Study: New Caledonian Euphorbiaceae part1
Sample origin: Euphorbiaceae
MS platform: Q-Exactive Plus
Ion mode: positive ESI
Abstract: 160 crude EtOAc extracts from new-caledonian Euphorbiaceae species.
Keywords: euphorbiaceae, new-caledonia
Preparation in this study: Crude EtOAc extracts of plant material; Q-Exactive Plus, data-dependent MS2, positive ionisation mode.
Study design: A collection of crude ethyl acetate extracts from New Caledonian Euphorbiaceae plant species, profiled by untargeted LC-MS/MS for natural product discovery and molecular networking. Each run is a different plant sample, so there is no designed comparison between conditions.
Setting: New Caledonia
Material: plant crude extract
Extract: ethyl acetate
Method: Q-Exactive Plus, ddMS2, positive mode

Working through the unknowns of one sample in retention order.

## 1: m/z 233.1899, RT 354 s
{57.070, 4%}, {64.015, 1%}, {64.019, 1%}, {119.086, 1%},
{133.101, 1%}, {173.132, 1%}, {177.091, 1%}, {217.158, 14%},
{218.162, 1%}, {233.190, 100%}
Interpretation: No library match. No confident formula. Fragments with one fitting formula: 57.070 C4H9+.

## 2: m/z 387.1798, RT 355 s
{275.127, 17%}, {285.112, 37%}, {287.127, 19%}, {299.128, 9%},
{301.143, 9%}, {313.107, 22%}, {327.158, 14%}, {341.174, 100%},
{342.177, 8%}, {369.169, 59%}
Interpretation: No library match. No confident formula.

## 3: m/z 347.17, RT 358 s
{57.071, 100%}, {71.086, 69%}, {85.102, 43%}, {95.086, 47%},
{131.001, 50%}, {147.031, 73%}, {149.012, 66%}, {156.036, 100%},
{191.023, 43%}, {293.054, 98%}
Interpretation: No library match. No confident formula. Fragments with one fitting formula: 95.086 C7H11+, 85.102 C6H13+, 71.086 C5H11+.

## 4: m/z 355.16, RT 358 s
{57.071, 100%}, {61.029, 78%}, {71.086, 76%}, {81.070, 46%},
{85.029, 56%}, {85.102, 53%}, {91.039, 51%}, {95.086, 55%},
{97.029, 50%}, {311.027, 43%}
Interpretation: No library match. No confident formula. Fragments with one fitting formula: 97.029 C5H5O2+, 95.086 C7H11+, 91.039 C3H7O3+, 85.102 C6H13+, 85.029 C4H5O2+, 81.070 C6H9+, 71.086 C5H11+, 61.029 C2H5O2+.

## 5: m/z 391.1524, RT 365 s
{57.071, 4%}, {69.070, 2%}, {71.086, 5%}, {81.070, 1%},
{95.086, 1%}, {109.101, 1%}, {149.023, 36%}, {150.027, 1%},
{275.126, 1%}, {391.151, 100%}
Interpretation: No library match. No confident formula. Fragments with one fitting formula: 71.086 C5H11+, 57.071 C4H9+.

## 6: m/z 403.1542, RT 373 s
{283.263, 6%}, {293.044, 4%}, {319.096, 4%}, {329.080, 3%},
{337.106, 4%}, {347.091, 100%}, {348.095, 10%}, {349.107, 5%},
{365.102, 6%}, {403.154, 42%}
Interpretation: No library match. No confident formula.

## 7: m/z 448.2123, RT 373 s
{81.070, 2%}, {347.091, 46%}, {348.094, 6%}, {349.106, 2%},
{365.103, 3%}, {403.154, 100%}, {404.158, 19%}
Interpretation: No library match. No confident formula.

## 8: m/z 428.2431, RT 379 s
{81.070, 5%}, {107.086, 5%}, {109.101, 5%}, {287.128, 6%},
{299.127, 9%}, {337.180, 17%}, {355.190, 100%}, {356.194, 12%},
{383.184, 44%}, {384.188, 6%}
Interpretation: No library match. No confident formula. Fragments with one fitting formula: 109.101 C8H13+, 107.086 C8H11+, 81.070 C6H9+.

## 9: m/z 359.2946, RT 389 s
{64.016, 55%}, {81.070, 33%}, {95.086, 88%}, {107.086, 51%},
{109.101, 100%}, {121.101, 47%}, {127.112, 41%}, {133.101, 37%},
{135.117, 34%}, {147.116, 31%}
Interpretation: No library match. No confident formula. Fragments with one fitting formula: 127.112 C8H15O+, 109.101 C8H13+, 107.086 C8H11+, 95.086 C7H11+, 81.070 C6H9+.

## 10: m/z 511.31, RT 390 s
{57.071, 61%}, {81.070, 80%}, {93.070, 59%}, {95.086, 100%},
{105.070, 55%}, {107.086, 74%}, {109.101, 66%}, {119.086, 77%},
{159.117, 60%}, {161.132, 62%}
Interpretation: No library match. No confident formula. Fragments with one fitting formula: 161.132 C12H17+, 159.117 C12H15+, 119.086 C9H11+, 109.101 C8H13+, 107.086 C8H11+, 105.070 C8H9+, 95.086 C7H11+, 93.070 C7H9+, 81.070 C6H9+, 57.071 C4H9+.

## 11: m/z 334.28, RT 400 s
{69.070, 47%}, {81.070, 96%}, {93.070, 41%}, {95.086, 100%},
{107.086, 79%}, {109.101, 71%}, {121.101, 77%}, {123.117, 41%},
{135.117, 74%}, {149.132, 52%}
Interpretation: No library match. No confident formula. Fragments with one fitting formula: 123.117 C9H15+, 109.101 C8H13+, 107.086 C8H11+, 95.086 C7H11+, 93.070 C7H9+, 81.070 C6H9+, 69.070 C5H9+.

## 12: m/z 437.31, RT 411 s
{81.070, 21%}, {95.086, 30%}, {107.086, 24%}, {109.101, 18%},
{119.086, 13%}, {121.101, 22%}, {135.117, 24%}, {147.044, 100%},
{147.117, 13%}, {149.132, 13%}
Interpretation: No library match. No confident formula. Fragments with one fitting formula: 149.132 C11H17+, 119.086 C9H11+, 109.101 C8H13+, 107.086 C8H11+, 95.086 C7H11+, 81.070 C6H9+.

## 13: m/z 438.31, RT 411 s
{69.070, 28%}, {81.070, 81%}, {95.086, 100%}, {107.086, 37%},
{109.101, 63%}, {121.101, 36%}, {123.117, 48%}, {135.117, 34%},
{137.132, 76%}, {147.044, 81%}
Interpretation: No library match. No confident formula. Fragments with one fitting formula: 137.132 C10H17+, 123.117 C9H15+, 109.101 C8H13+, 107.086 C8H11+, 95.086 C7H11+, 81.070 C6H9+, 69.070 C5H9+.

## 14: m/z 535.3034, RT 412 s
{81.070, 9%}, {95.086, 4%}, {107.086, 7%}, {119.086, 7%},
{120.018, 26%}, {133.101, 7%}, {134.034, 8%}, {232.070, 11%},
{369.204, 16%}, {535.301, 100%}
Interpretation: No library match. No confident formula. Fragments with one fitting formula: 119.086 C9H11+, 107.086 C8H11+, 95.086 C7H11+, 81.070 C6H9+.

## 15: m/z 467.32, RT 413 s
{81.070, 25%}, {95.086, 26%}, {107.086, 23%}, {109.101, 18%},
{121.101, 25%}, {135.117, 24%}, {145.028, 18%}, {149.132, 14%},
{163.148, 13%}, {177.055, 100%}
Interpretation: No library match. No confident formula. Fragments with one fitting formula: 163.148 C12H19+, 149.132 C11H17+, 109.101 C8H13+, 107.086 C8H11+, 95.086 C7H11+, 81.070 C6H9+.

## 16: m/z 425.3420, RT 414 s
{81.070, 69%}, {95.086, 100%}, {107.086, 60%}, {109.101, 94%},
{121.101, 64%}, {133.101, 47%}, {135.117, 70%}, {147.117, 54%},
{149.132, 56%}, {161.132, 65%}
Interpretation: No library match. No confident formula. Fragments with one fitting formula: 161.132 C12H17+, 149.132 C11H17+, 109.101 C8H13+, 107.086 C8H11+, 95.086 C7H11+, 81.070 C6H9+.

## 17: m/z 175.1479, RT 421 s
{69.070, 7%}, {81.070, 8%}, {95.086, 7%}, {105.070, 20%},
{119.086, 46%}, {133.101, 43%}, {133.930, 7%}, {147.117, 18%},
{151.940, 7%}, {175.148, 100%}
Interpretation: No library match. No confident formula. Fragments with one fitting formula: 119.086 C9H11+, 105.070 C8H9+, 95.086 C7H11+, 81.070 C6H9+, 69.070 C5H9+.

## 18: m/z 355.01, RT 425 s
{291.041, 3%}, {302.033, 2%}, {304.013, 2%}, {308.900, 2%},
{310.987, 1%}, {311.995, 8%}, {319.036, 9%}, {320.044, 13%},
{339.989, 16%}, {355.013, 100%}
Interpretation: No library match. No confident formula.

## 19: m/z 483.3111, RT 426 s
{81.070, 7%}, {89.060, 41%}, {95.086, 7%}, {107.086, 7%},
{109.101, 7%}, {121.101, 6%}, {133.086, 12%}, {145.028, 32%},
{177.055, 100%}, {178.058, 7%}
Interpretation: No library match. No confident formula. Fragments with one fitting formula: 109.101 C8H13+, 107.086 C8H11+, 95.086 C7H11+, 89.060 C4H9O2+, 81.070 C6H9+.

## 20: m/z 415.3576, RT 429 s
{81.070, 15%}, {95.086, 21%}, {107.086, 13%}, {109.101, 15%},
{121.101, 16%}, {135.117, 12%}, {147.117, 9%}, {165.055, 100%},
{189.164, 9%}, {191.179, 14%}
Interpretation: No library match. No confident formula. Fragments with one fitting formula: 109.101 C8H13+, 107.086 C8H11+, 95.086 C7H11+, 81.070 C6H9+.

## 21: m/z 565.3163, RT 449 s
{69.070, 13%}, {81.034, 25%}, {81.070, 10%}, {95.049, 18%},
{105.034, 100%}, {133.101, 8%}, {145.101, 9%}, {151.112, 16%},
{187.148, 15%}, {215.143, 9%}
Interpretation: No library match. No confident formula. Fragments with one fitting formula: 151.112 C10H15O+, 95.049 C6H7O+, 81.070 C6H9+, 81.034 C5H5O+, 69.070 C5H9+.

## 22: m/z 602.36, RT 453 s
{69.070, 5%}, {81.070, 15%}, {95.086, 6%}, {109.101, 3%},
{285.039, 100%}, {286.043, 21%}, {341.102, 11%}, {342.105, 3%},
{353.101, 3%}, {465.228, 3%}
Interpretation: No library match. No confident formula. Fragments with one fitting formula: 95.086 C7H11+, 81.070 C6H9+.

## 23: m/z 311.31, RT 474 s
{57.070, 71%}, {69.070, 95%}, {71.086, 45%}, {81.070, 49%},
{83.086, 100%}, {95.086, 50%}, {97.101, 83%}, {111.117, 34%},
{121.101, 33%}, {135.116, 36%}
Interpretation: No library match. No confident formula. Fragments with one fitting formula: 111.117 C8H15+, 97.101 C7H13+, 95.086 C7H11+, 83.086 C6H11+, 81.070 C6H9+, 71.086 C5H11+, 69.070 C5H9+, 57.070 C4H9+.

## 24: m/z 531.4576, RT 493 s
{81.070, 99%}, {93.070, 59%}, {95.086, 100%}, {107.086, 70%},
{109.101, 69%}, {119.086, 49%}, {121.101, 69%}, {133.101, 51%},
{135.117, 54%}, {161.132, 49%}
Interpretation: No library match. No confident formula. Fragments with one fitting formula: 161.132 C12H17+, 119.086 C9H11+, 109.101 C8H13+, 107.086 C8H11+, 95.086 C7H11+, 93.070 C7H9+, 81.070 C6H9+.

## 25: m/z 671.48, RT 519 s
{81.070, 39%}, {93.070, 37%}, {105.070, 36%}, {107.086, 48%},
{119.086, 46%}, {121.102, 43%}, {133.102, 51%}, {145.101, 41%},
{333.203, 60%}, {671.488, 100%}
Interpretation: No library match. No confident formula. Fragments with one fitting formula: 119.086 C9H11+, 107.086 C8H11+, 105.070 C8H9+, 93.070 C7H9+, 81.070 C6H9+.

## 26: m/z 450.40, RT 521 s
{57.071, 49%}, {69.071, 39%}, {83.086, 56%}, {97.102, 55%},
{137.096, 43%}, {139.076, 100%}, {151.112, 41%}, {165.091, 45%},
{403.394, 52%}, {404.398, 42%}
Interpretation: Ion formula probably C29H53O3+. The selected precursor is its M+1 isotope peak. (p = 0.67)

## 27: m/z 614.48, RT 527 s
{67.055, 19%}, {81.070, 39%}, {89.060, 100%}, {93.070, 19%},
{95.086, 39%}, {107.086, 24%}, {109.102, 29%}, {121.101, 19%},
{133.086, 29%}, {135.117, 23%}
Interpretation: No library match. No confident formula. Fragments with one fitting formula: 109.102 C8H13+, 107.086 C8H11+, 95.086 C7H11+, 93.070 C7H9+, 89.060 C4H9O2+, 81.070 C6H9+, 67.055 C5H7+.

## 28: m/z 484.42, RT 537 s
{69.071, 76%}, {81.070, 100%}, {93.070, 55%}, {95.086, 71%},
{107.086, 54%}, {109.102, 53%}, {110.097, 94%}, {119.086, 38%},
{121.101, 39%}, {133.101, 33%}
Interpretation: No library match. No confident formula. Fragments with one fitting formula: 119.086 C9H11+, 110.097 C7H12N+, 109.102 C8H13+, 107.086 C8H11+, 95.086 C7H11+, 93.070 C7H9+, 81.070 C6H9+, 69.071 C5H9+.

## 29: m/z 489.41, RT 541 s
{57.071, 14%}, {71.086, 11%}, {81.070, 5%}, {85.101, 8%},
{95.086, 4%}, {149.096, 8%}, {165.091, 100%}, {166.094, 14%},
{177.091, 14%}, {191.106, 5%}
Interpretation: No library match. No confident formula. Fragments with one fitting formula: 85.101 C6H13+, 81.070 C6H9+, 71.086 C5H11+, 57.071 C4H9+.

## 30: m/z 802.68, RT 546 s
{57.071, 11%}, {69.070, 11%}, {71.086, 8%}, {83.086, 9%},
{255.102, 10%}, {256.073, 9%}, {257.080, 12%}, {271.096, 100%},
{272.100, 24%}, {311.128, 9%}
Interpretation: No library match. No confident formula. Fragments with one fitting formula: 83.086 C6H11+, 71.086 C5H11+, 69.070 C5H9+, 57.071 C4H9+.

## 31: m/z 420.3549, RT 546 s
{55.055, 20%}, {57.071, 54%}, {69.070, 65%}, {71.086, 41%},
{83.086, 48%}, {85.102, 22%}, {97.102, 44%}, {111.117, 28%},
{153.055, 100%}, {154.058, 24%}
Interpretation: Ion formula probably C27H47O3+. The selected precursor is its M+1 isotope peak. (p = 0.74)

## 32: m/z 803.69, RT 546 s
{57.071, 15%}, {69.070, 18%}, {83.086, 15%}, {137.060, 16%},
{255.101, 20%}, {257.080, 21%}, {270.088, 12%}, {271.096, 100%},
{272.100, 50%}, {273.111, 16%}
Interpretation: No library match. No confident formula. Fragments with one fitting formula: 83.086 C6H11+, 69.070 C5H9+, 57.071 C4H9+.

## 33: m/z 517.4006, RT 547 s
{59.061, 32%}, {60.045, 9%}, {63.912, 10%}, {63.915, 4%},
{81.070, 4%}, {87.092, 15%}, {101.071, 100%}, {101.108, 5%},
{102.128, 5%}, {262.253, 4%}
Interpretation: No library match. No confident formula. Fragments with one fitting formula: 102.128 C6H16N+, 101.071 C4H9N2O+, 87.092 C4H11N2+.

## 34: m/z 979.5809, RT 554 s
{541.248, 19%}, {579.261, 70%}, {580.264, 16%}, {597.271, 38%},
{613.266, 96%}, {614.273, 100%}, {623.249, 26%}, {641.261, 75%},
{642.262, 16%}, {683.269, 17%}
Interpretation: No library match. No confident formula.
